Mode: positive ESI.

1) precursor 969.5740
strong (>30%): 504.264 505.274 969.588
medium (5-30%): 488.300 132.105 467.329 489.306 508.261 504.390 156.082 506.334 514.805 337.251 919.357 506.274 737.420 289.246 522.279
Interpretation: Ion formula probably C52H86KN2O12+. This ion alone may not settle the call. Elutes at 304 s.
Peak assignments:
969.588: precursor
506.334: C25H48NO9+
504.390: C27H54NO7+
504.264: C33H39KNO+
156.082: C11H10N+

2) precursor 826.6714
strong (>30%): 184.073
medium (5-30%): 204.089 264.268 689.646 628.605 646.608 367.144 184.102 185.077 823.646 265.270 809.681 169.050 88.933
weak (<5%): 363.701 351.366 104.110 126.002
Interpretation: Tentatively the lipid PC O-40:3 (C48H92NO7P, [M+H]+). Elutes at 492 s.
Peak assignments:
689.646: C45H85O4+
628.605: C42H78NO2+
264.268: C18H34N+
169.050: C8H9O4+

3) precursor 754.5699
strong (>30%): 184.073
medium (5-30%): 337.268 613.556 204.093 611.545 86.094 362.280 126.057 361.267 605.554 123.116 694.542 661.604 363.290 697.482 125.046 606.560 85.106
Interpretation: Small ions: 123.116 C9H15+. Elutes at 500 s.

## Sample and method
Mass spectrometer: maXis
Sample: run type: blank
Data set: WinCF pH Experiments
Keywords: cystic fibrosis
